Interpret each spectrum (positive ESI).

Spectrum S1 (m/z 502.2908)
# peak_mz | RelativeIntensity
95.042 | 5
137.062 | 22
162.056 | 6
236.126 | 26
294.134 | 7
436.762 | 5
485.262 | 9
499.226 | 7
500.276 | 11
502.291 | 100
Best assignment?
Best ion formula, uncertain: C27H40N3O6+. This scan alone may not settle the call. Retention 179 s.

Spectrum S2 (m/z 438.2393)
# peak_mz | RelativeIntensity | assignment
147.042 | 51 | C7H5N3O+•
201.054 | 32 | C12H9O3+
204.099 | 52 | C7H14N3O4+
256.058 | 24 | 
275.174 | 15 | C16H23N2O2+
292.200 | 40 | C16H26N3O2+
323.091 | 29 | 
422.149 | 12 | 
436.240 | 13 | 
438.240 | 100 | precursor
What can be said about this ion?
[M+H]+ of C25H31N3O4; best candidate, uncertain: Dicoumaroyl Spermidine, O=C(C=Cc1ccc(O)cc1)NCCCCNCCCNC(=O)C=Cc1ccc(O)cc1. Estimated probability 0.52. Retention 180 s.
Chance of each structure for C25H31N3O4 [M+H]+: 0.52 Dicoumaroyl Spermidine, O=C(C=Cc1ccc(O)cc1)NCCCCNCCCNC(=O)C=Cc1ccc(O)cc1; 0.48 none of these

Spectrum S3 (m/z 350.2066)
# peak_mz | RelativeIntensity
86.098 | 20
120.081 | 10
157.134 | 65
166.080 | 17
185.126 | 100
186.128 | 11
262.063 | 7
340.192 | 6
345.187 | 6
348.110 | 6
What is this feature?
Ion C18H28N3O4+, likely [M+H]+ of C18H27N3O4; structure open. Some main peaks are unassigned, so the spectrum may be mixed. Retention 184 s.

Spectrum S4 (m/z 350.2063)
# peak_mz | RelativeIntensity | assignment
86.096 | 32 | C5H12N+
120.079 | 25 | 
157.133 | 100 | C8H17N2O+
158.133 | 8 | 
166.085 | 35 | C9H12NO2+
167.072 | 6 | 
185.128 | 84 | C9H17N2O2+
186.126 | 13 | C13H16N+
279.167 | 12 | 
350.206 | 17 | precursor
Best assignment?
[M+H]+ of C18H27N3O4; a weak lead is Ala-Leu-Phe, CC(C)CC(NC(=O)C(C)N)C(=O)NC(Cc1ccccc1)C(=O)O or something close to it. Estimated probability 0.51. Retention 185 s.
Chance of each structure for C18H27N3O4 [M+H]+: 0.28 Ala-Leu-Phe, CC(C)CC(NC(=O)C(C)N)C(=O)NC(Cc1ccccc1)C(=O)O; 0.07 Ala-Ile-Phe, CCC(C)C(NC(=O)C(C)N)C(=O)NC(Cc1ccccc1)C(=O)O; 0.65 none of these

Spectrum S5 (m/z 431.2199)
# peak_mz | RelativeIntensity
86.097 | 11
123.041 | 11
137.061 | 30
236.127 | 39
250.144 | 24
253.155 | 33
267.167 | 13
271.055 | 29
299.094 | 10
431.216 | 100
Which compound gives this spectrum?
Fragments with one fitting formula: 86.097 C5H12N+. No confident formula. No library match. Retention 185 s.

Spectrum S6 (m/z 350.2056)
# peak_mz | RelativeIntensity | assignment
86.097 | 26 | C5H12N+
157.131 | 46 | 
166.086 | 28 | C9H12NO2+
185.127 | 100 | C9H17N2O2+
186.129 | 13 | 
279.167 | 6 | 
318.189 | 5 | 
333.150 | 6 | 
348.236 | 5 | 
350.204 | 24 | precursor
Identity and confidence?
Ion C18H28N3O4+, likely [M+H]+ of C18H27N3O4; structure open. This scan alone may not settle the call. Estimated probability 0.77. Retention 186 s.
Chance of each structure for C18H27N3O4 [M+H]+: 0.14 Ala-Leu-Phe, CC(C)CC(NC(=O)C(C)N)C(=O)NC(Cc1ccccc1)C(=O)O; 0.12 Ala-Ile-Phe, CCC(C)C(NC(=O)C(C)N)C(=O)NC(Cc1ccccc1)C(=O)O; 0.12 Leu-Ala-Phe, CC(C)CC(N)C(=O)NC(C)C(=O)NC(Cc1ccccc1)C(=O)O; 0.05 Ile-Ala-Phe, CCC(C)C(N)C(=O)NC(C)C(=O)NC(Cc1ccccc1)C(=O)O; 0.57 none of these

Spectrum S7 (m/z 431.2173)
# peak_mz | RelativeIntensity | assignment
123.043 | 16 | C7H7O2+
131.115 | 8 | 
137.057 | 17 | 
236.125 | 24 | 
249.072 | 7 | 
250.142 | 25 | C14H20NO3+
253.152 | 27 | 
267.167 | 25 | 
271.060 | 21 | C15H11O5+
431.214 | 100 | precursor
What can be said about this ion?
Best ion formula, uncertain: C23H31N2O6+. Estimated probability 0.57. Retention 186 s.

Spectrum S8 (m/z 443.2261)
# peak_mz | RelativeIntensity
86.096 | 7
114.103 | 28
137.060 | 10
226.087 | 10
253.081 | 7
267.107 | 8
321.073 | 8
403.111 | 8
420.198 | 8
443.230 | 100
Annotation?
Fragments with one fitting formula: 86.096 C5H12N+. No confident formula. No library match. Retention 186 s.

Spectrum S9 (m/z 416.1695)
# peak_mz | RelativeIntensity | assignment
107.050 | 4 | 
118.084 | 9 | 
137.058 | 5 | 
160.087 | 4 | 
179.032 | 14 | 
193.050 | 24 | C10H9O4+
299.090 | 100 | C17H15O5+
300.094 | 12 | 
301.097 | 5 | 
414.208 | 7 | 
What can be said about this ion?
Best ion formula, uncertain: C22H26NO7+. This scan alone may not settle the call. Estimated probability 0.73. Retention 193 s.
Chance of each structure for C22H22O7 [M+NH4]+: 0.13 Isostegane, COc1cc2c(c(OC)c1OC)-c1cc3c(cc1CC1COC(=O)C1C2)OCO3; 0.87 none of these

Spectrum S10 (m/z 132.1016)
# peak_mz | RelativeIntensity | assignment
86.097 | 100 | C5H12N+ loss of CH2O2
90.907 | 6 | 
132.103 | 59 | precursor
Which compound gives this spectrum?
Ion C6H14NO2+, likely [M+H]+ of C6H13NO2; structure open. This scan alone may not settle the call. Estimated probability 0.90. Retention 193 s.
Chance of each structure for C6H13NO2 [M+H]+: 0.41 Leucine, CC(C)CC(N)C(=O)O; 0.09 Isoleucine, CCC(C)C(N)C(=O)O; 0.50 none of these

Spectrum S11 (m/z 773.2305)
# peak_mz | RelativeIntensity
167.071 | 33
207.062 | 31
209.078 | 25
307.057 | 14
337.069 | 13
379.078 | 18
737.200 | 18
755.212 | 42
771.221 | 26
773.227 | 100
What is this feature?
Best ion formula, uncertain: C37H41O18+. This scan alone may not settle the call. Retention 194 s.

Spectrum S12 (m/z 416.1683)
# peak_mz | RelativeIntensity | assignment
93.071 | 4 | 
107.050 | 10 | 
118.087 | 7 | 
179.034 | 12 | C9H7O4+
193.048 | 19 | 
299.091 | 100 | C17H15O5+
300.095 | 12 | 
414.206 | 3 | 
414.267 | 4 | 
416.170 | 6 | precursor
What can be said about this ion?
Best ion formula, uncertain: C22H26NO7+. This scan alone may not settle the call. Estimated probability 0.71. Retention 194 s.
Chance of each structure for C22H22O7 [M+NH4]+: 0.13 Isostegane, COc1cc2c(c(OC)c1OC)-c1cc3c(cc1CC1COC(=O)C1C2)OCO3; 0.87 none of these

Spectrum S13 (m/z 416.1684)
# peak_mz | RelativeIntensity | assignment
107.050 | 9 | 
118.085 | 6 | 
123.043 | 3 | 
179.033 | 10 | C9H7O4+
193.048 | 9 | 
299.090 | 100 | C17H15O5+
300.093 | 12 | 
414.174 | 3 | 
414.235 | 3 | 
416.168 | 5 | precursor
What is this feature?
Best ion formula, uncertain: C22H26NO7+. This scan alone may not settle the call. Estimated probability 0.71. Retention 195 s.
Chance of each structure for C22H22O7 [M+NH4]+: 0.13 Isostegane, COc1cc2c(c(OC)c1OC)-c1cc3c(cc1CC1COC(=O)C1C2)OCO3; 0.87 none of these

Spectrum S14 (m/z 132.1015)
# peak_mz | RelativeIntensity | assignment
84.040 | 7 | 
86.097 | 100 | C5H12N+ loss of CH2O2
87.103 | 10 | 
90.948 | 11 | 
113.966 | 11 | 
115.071 | 4 | 
132.103 | 86 | precursor
What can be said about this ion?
[M+H]+ of C6H13NO2; a weak lead is Leucine, CC(C)CC(N)C(=O)O or something close to it. This scan alone may not settle the call. Estimated probability 0.57. Retention 195 s.
Chance of each structure for C6H13NO2 [M+H]+: 0.57 Leucine, CC(C)CC(N)C(=O)O; 0.06 Isoleucine, CCC(C)C(N)C(=O)O; 0.37 none of these

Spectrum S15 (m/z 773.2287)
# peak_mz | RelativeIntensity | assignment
167.069 | 35 | C9H11O3+
209.080 | 16 | C11H13O4+
337.067 | 14 | 
391.077 | 10 | 
617.163 | 10 | 
653.187 | 8 | C33H33O14+
683.198 | 10 | C34H35O15+ loss of C3H6O3
755.219 | 28 | C37H39O17+ loss of H2O
756.215 | 9 | 
773.227 | 100 | precursor
Which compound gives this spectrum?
Best ion formula, uncertain: C37H41O18+. This scan alone may not settle the call. Estimated probability 0.76. Retention 196 s.

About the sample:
Organism: Mus musculus
Mass spectrometer: maXis
Preparation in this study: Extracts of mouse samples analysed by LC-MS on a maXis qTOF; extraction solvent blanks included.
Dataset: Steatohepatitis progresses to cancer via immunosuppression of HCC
